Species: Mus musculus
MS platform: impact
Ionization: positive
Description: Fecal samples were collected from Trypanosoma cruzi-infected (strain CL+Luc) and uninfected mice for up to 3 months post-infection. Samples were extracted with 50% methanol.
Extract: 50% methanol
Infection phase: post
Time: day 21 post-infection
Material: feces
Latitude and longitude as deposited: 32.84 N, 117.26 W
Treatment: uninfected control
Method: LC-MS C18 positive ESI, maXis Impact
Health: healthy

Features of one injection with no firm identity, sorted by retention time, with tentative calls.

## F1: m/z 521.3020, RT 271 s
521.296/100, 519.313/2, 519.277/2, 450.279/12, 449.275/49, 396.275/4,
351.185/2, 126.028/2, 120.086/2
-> Ranked ion formulas (unconfirmed): C28H45N2O5S+ 0.10. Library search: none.

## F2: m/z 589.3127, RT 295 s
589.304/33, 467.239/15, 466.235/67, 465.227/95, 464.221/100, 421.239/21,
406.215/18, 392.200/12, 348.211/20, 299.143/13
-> Ranked ion formulas (unconfirmed): C31H45N2O9+ 0.08. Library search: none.

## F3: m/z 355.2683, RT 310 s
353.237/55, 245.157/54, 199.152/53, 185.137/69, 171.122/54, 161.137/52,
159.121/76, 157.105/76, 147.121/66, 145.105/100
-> The ion is C24H35O2+. Some main peaks are unassigned, so the spectrum may be mixed.

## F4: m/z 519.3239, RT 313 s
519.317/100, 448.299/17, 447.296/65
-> Ranked ion formulas (unconfirmed): C32H43N2O4+ 0.12. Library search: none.

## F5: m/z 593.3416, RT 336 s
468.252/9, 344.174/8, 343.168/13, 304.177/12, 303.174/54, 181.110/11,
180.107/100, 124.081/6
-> The ion is C33H45N4O6+.

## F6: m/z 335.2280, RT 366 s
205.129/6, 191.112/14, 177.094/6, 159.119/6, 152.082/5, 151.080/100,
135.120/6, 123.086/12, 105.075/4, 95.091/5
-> Low-mass fragments fit 159.119 C12H15+. Ranked ion formulas (unconfirmed): C17H35O4S+ 0.09. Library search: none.

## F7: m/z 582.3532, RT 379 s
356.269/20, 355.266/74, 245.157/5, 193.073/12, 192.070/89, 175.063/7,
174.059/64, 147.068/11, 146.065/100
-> Ion formula probably C30H50N3O6S+. The selected precursor is its M+2 isotope peak.

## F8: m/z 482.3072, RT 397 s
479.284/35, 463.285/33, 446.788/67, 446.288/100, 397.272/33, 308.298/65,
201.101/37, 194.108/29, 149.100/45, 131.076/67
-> Losses from the precursor: 2 H2O to 446.288. No formula scored well. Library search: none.

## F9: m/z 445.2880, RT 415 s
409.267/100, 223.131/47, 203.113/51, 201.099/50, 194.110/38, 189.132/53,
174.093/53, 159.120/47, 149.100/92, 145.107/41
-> Losses from the precursor: 2 H2O to 409.267. No formula scored well. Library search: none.

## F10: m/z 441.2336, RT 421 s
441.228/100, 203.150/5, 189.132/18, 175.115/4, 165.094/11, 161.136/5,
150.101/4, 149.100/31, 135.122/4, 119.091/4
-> No formula scored well. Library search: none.

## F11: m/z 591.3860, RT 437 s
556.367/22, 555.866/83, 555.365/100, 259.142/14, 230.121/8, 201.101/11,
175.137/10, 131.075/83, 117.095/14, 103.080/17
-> Ion formula probably C34H55O8+. This scan alone may not settle the call.

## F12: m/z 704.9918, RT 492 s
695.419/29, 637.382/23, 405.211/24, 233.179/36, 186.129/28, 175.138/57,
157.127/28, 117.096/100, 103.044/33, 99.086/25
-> Ranked ion formulas (unconfirmed): C19H22BrF3KN4O14+ 0.50. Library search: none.

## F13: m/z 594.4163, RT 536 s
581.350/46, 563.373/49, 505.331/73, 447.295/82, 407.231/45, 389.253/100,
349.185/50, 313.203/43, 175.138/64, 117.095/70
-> Losses from the precursor: CH5N to 563.373. No formula scored well. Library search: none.

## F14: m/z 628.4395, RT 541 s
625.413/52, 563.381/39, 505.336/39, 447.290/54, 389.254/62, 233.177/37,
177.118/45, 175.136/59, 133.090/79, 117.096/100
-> Reads as siloxane background ion. This scan alone may not settle the call.

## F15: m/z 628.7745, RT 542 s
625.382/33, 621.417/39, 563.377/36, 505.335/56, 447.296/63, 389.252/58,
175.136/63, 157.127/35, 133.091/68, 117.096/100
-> Reads as siloxane background ion. This scan alone may not settle the call.

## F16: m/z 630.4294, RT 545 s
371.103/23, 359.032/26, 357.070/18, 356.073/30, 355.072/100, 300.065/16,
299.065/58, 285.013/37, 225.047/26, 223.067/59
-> Reads as siloxane background ion.

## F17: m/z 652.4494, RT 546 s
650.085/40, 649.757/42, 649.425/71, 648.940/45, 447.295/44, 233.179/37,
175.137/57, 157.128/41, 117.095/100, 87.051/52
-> No formula scored well. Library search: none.

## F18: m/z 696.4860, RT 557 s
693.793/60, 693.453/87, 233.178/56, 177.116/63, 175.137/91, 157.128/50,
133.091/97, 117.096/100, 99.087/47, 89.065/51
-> No formula scored well. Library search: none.

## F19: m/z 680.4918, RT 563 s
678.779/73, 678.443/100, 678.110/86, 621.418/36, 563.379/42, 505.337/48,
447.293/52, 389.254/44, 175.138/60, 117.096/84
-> Losses from the precursor: C3H9N to 621.418. No formula scored well. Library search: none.

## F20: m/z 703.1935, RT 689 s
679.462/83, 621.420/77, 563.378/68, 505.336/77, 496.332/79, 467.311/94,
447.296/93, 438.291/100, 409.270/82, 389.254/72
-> No formula scored well. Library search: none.

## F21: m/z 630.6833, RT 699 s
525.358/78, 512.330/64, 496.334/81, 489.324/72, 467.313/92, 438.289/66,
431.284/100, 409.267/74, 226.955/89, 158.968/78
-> Reads as inorganic or metal-containing ion. This scan alone may not settle the call.

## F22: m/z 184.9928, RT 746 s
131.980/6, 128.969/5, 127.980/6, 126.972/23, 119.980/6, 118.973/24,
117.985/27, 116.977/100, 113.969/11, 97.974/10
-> Reads as inorganic or metal-containing ion.

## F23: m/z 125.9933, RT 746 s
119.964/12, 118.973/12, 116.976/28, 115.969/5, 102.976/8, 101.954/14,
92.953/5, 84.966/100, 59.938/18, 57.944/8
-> Reads as inorganic or metal-containing ion.
